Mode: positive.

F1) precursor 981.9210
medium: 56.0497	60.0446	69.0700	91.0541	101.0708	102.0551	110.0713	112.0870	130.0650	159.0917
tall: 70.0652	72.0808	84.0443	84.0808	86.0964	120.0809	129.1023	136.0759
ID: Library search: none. Formula: undetermined. By mass alone: 159.0917 C10H11N2+, 130.0650 C9H8N+, 112.0870 C5H10N3+, 110.0713 C5H8N3+, 102.0551 C4H8NO2+, 101.0708 C4H9N2O+, 91.0541 C7H7+, 86.0964 C5H12N+, 84.0808 C5H10N+, 84.0443 C4H6NO+, 72.0808 C4H10N+, 70.0652 C4H8N+, 69.0700 C5H9+, 60.0446 C2H6NO+, 56.0497 C3H6N+. Eluted at 6.1 min.

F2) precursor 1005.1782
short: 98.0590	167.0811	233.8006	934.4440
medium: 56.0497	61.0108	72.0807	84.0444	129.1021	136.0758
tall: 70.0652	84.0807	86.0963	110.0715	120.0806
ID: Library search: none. Formula: undetermined. By mass alone: 110.0715 C5H8N3+, 86.0963 C5H12N+, 84.0807 C5H10N+, 84.0444 C4H6NO+, 72.0807 C4H10N+, 70.0652 C4H8N+, 56.0497 C3H6N+. Eluted at 6.6 min.

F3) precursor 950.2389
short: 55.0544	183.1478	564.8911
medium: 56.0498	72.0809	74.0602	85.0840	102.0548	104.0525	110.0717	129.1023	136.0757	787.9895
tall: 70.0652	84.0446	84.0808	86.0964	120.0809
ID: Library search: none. Formula: undetermined. By mass alone: 102.0548 C4H8NO2+, 86.0964 C5H12N+, 84.0808 C5H10N+, 84.0446 C4H6NO+, 74.0602 C3H8NO+, 72.0809 C4H10N+, 70.0652 C4H8N+, 56.0498 C3H6N+, 55.0544 C4H7+. Eluted at 5.9 min.

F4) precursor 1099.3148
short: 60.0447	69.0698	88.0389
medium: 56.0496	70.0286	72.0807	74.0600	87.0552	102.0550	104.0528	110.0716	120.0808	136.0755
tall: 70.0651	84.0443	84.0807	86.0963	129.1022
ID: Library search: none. Formula: undetermined. By mass alone: 110.0716 C5H8N3+, 102.0550 C4H8NO2+, 88.0389 C3H6NO2+, 87.0552 C3H7N2O+, 86.0963 C5H12N+, 84.0807 C5H10N+, 84.0443 C4H6NO+, 74.0600 C3H8NO+, 72.0807 C4H10N+, 70.0651 C4H8N+, 70.0286 C3H4NO+, 69.0698 C5H9+, 60.0447 C2H6NO+, 56.0496 C3H6N+. Eluted at 6.5 min.

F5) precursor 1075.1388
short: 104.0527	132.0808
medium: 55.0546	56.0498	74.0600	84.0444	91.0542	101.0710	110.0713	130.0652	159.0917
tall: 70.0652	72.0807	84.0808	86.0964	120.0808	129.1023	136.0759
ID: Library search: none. Formula: undetermined. By mass alone: 159.0917 C10H11N2+, 132.0808 C9H10N+, 130.0652 C9H8N+, 110.0713 C5H8N3+, 101.0710 C4H9N2O+, 91.0542 C7H7+, 86.0964 C5H12N+, 84.0808 C5H10N+, 84.0444 C4H6NO+, 74.0600 C3H8NO+, 72.0807 C4H10N+, 70.0652 C4H8N+, 56.0498 C3H6N+, 55.0546 C4H7+. Eluted at 5.9 min.

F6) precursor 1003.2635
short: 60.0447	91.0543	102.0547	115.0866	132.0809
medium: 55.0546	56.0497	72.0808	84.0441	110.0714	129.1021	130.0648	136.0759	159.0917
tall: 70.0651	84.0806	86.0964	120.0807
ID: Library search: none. Formula: undetermined. By mass alone: 159.0917 C10H11N2+, 132.0809 C9H10N+, 130.0648 C9H8N+, 115.0866 C5H11N2O+, 110.0714 C5H8N3+, 102.0547 C4H8NO2+, 91.0543 C7H7+, 86.0964 C5H12N+, 84.0806 C5H10N+, 84.0441 C4H6NO+, 72.0808 C4H10N+, 70.0651 C4H8N+, 60.0447 C2H6NO+, 56.0497 C3H6N+, 55.0546 C4H7+. Eluted at 6.5 min.

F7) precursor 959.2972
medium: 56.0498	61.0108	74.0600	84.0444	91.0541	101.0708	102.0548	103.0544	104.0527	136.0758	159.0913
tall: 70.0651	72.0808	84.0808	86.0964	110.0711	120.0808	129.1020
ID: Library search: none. Formula: undetermined. By mass alone: 159.0913 C10H11N2+, 110.0711 C5H8N3+, 103.0544 C8H7+, 102.0548 C4H8NO2+, 101.0708 C4H9N2O+, 91.0541 C7H7+, 86.0964 C5H12N+, 84.0808 C5H10N+, 84.0444 C4H6NO+, 74.0600 C3H8NO+, 72.0808 C4H10N+, 70.0651 C4H8N+, 56.0498 C3H6N+. Eluted at 5.9 min.

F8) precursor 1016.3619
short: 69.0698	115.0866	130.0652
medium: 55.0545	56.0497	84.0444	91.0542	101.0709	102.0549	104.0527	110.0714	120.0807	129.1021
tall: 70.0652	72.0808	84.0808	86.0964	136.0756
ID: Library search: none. Formula: undetermined. By mass alone: 130.0652 C9H8N+, 115.0866 C5H11N2O+, 110.0714 C5H8N3+, 102.0549 C4H8NO2+, 101.0709 C4H9N2O+, 91.0542 C7H7+, 86.0964 C5H12N+, 84.0808 C5H10N+, 84.0444 C4H6NO+, 72.0808 C4H10N+, 70.0652 C4H8N+, 69.0698 C5H9+, 56.0497 C3H6N+, 55.0545 C4H7+. Eluted at 6.1 min.

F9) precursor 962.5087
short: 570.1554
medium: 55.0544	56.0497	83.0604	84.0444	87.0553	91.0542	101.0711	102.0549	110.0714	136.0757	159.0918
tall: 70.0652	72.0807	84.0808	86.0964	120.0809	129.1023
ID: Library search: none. Formula: undetermined. By mass alone: 159.0918 C10H11N2+, 110.0714 C5H8N3+, 102.0549 C4H8NO2+, 101.0711 C4H9N2O+, 91.0542 C7H7+, 87.0553 C3H7N2O+, 86.0964 C5H12N+, 84.0808 C5H10N+, 84.0444 C4H6NO+, 83.0604 C4H7N2+, 72.0807 C4H10N+, 70.0652 C4H8N+, 56.0497 C3H6N+, 55.0544 C4H7+. Eluted at 5.9 min.

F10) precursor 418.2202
short: 91.0541	93.0698	121.0648
medium: 105.0700	121.0921
tall: 119.0855	120.0888
ID: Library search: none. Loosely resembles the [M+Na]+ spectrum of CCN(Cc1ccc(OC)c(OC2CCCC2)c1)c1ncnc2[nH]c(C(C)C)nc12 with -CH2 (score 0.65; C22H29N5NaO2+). Formula: undetermined. By mass alone: 121.0648 C8H9O+, 119.0855 C9H11+, 105.0700 C8H9+, 91.0541 C7H7+. Eluted at 6.6 min.

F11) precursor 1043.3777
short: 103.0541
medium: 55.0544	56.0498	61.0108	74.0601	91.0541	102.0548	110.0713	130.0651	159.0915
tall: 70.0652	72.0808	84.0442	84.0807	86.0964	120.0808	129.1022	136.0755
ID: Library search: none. Formula: undetermined. By mass alone: 159.0915 C10H11N2+, 130.0651 C9H8N+, 110.0713 C5H8N3+, 103.0541 C8H7+, 102.0548 C4H8NO2+, 91.0541 C7H7+, 86.0964 C5H12N+, 84.0807 C5H10N+, 84.0442 C4H6NO+, 74.0601 C3H8NO+, 72.0808 C4H10N+, 70.0652 C4H8N+, 56.0498 C3H6N+, 55.0544 C4H7+. Eluted at 6.2 min.

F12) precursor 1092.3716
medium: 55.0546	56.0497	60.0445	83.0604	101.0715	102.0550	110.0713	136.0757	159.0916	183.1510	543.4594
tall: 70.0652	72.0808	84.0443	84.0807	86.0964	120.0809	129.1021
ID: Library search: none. Formula: undetermined. By mass alone: 159.0916 C10H11N2+, 110.0713 C5H8N3+, 102.0550 C4H8NO2+, 101.0715 C4H9N2O+, 86.0964 C5H12N+, 84.0807 C5H10N+, 84.0443 C4H6NO+, 83.0604 C4H7N2+, 72.0808 C4H10N+, 70.0652 C4H8N+, 60.0445 C2H6NO+, 56.0497 C3H6N+, 55.0546 C4H7+. Eluted at 6.1 min.

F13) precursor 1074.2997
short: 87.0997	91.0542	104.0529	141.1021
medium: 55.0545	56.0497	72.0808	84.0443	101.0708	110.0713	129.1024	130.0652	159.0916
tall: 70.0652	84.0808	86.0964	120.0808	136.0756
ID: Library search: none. Formula: undetermined. By mass alone: 159.0916 C10H11N2+, 141.1021 C7H13N2O+, 130.0652 C9H8N+, 110.0713 C5H8N3+, 101.0708 C4H9N2O+, 91.0542 C7H7+, 86.0964 C5H12N+, 84.0808 C5H10N+, 84.0443 C4H6NO+, 72.0808 C4H10N+, 70.0652 C4H8N+, 56.0497 C3H6N+, 55.0545 C4H7+. Eluted at 6.2 min.

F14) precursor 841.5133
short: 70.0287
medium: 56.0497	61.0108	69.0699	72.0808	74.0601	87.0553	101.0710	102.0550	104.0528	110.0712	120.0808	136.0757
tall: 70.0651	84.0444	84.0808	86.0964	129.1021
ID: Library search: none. Formula: undetermined. By mass alone: 110.0712 C5H8N3+, 102.0550 C4H8NO2+, 101.0710 C4H9N2O+, 87.0553 C3H7N2O+, 86.0964 C5H12N+, 84.0808 C5H10N+, 84.0444 C4H6NO+, 74.0601 C3H8NO+, 72.0808 C4H10N+, 70.0651 C4H8N+, 70.0287 C3H4NO+, 69.0699 C5H9+, 56.0497 C3H6N+. Eluted at 6.1 min.

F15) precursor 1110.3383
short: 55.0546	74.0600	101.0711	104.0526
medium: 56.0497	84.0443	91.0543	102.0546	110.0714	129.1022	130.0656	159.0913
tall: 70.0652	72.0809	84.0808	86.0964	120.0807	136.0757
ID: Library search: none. Formula: undetermined. By mass alone: 159.0913 C10H11N2+, 130.0656 C9H8N+, 110.0714 C5H8N3+, 102.0546 C4H8NO2+, 101.0711 C4H9N2O+, 91.0543 C7H7+, 86.0964 C5H12N+, 84.0808 C5H10N+, 84.0443 C4H6NO+, 74.0600 C3H8NO+, 72.0809 C4H10N+, 70.0652 C4H8N+, 56.0497 C3H6N+, 55.0546 C4H7+. Eluted at 6.2 min.

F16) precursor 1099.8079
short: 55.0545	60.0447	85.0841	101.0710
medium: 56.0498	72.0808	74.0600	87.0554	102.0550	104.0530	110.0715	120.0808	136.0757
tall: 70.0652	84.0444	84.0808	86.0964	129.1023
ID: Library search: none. Formula: undetermined. By mass alone: 110.0715 C5H8N3+, 102.0550 C4H8NO2+, 101.0710 C4H9N2O+, 87.0554 C3H7N2O+, 86.0964 C5H12N+, 84.0808 C5H10N+, 84.0444 C4H6NO+, 74.0600 C3H8NO+, 72.0808 C4H10N+, 70.0652 C4H8N+, 60.0447 C2H6NO+, 56.0498 C3H6N+, 55.0545 C4H7+. Eluted at 5.9 min.

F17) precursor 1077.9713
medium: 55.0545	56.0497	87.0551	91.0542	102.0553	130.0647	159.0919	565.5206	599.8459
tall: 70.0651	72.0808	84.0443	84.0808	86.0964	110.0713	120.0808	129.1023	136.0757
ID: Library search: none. Formula: undetermined. By mass alone: 159.0919 C10H11N2+, 130.0647 C9H8N+, 110.0713 C5H8N3+, 102.0553 C4H8NO2+, 91.0542 C7H7+, 87.0551 C3H7N2O+, 86.0964 C5H12N+, 84.0808 C5H10N+, 84.0443 C4H6NO+, 72.0808 C4H10N+, 70.0651 C4H8N+, 56.0497 C3H6N+, 55.0545 C4H7+. Eluted at 6.0 min.

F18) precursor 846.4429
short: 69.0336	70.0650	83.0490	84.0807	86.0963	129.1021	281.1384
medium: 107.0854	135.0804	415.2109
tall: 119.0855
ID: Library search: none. Formula: undetermined. By mass alone: 135.0804 C9H11O+, 119.0855 C9H11+, 107.0854 C8H11+, 86.0963 C5H12N+, 69.0336 C4H5O+. Eluted at 6.6 min.

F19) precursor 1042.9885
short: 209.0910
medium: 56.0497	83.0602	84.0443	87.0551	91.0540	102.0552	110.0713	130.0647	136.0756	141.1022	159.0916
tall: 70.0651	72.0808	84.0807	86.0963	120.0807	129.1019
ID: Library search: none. Formula: undetermined. By mass alone: 159.0916 C10H11N2+, 141.1022 C7H13N2O+, 130.0647 C9H8N+, 110.0713 C5H8N3+, 102.0552 C4H8NO2+, 91.0540 C7H7+, 87.0551 C3H7N2O+, 86.0963 C5H12N+, 84.0807 C5H10N+, 84.0443 C4H6NO+, 83.0602 C4H7N2+, 72.0808 C4H10N+, 70.0651 C4H8N+, 56.0497 C3H6N+. Eluted at 6.6 min.

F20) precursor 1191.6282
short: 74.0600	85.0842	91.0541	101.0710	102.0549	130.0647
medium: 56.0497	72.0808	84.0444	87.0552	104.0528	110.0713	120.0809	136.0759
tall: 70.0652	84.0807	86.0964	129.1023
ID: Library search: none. Formula: undetermined. By mass alone: 130.0647 C9H8N+, 110.0713 C5H8N3+, 102.0549 C4H8NO2+, 101.0710 C4H9N2O+, 91.0541 C7H7+, 87.0552 C3H7N2O+, 86.0964 C5H12N+, 84.0807 C5H10N+, 84.0444 C4H6NO+, 74.0600 C3H8NO+, 72.0808 C4H10N+, 70.0652 C4H8N+, 56.0497 C3H6N+. Eluted at 5.9 min.

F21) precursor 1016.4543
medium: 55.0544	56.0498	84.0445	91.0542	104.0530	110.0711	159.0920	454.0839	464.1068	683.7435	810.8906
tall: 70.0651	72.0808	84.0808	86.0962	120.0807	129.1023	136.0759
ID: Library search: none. Formula: undetermined. By mass alone: 159.0920 C10H11N2+, 110.0711 C5H8N3+, 91.0542 C7H7+, 86.0962 C5H12N+, 84.0808 C5H10N+, 84.0445 C4H6NO+, 72.0808 C4H10N+, 70.0651 C4H8N+, 56.0498 C3H6N+, 55.0544 C4H7+. Eluted at 6.2 min.

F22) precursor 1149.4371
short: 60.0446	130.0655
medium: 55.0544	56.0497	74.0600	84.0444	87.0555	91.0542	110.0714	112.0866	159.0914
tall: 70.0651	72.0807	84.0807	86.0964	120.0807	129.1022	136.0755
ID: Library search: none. Formula: undetermined. By mass alone: 159.0914 C10H11N2+, 130.0655 C9H8N+, 112.0866 C5H10N3+, 110.0714 C5H8N3+, 91.0542 C7H7+, 87.0555 C3H7N2O+, 86.0964 C5H12N+, 84.0807 C5H10N+, 84.0444 C4H6NO+, 74.0600 C3H8NO+, 72.0807 C4H10N+, 70.0651 C4H8N+, 60.0446 C2H6NO+, 56.0497 C3H6N+, 55.0544 C4H7+. Eluted at 6.0 min.

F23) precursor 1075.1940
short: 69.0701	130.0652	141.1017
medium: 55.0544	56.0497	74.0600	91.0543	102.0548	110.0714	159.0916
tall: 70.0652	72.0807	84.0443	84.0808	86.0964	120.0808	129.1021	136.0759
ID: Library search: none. Formula: undetermined. By mass alone: 159.0916 C10H11N2+, 130.0652 C9H8N+, 110.0714 C5H8N3+, 102.0548 C4H8NO2+, 91.0543 C7H7+, 86.0964 C5H12N+, 84.0808 C5H10N+, 84.0443 C4H6NO+, 74.0600 C3H8NO+, 72.0807 C4H10N+, 70.0652 C4H8N+, 69.0701 C5H9+, 56.0497 C3H6N+, 55.0544 C4H7+. Eluted at 6.2 min.

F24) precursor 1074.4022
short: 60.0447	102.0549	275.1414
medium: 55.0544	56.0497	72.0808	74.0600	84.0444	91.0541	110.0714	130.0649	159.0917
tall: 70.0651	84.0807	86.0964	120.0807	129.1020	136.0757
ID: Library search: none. Formula: undetermined. By mass alone: 159.0917 C10H11N2+, 130.0649 C9H8N+, 110.0714 C5H8N3+, 102.0549 C4H8NO2+, 91.0541 C7H7+, 86.0964 C5H12N+, 84.0807 C5H10N+, 84.0444 C4H6NO+, 74.0600 C3H8NO+, 72.0808 C4H10N+, 70.0651 C4H8N+, 60.0447 C2H6NO+, 56.0497 C3H6N+, 55.0544 C4H7+. Eluted at 6.4 min.

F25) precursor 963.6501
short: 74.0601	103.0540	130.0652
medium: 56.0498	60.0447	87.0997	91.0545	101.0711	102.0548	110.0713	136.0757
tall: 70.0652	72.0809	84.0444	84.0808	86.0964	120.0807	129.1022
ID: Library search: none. Formula: undetermined. By mass alone: 130.0652 C9H8N+, 110.0713 C5H8N3+, 103.0540 C8H7+, 102.0548 C4H8NO2+, 101.0711 C4H9N2O+, 91.0545 C7H7+, 86.0964 C5H12N+, 84.0808 C5H10N+, 84.0444 C4H6NO+, 74.0601 C3H8NO+, 72.0809 C4H10N+, 70.0652 C4H8N+, 60.0447 C2H6NO+, 56.0498 C3H6N+. Eluted at 6.0 min.

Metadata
Organism or sample type: Mus musculus
Mass spectrometer: Q Exactive
Material: feces
Strain: C57BL/6J
Method: Q Exactive
Title: Hyperglycemic Gut Antibiotic Resilience
Tags: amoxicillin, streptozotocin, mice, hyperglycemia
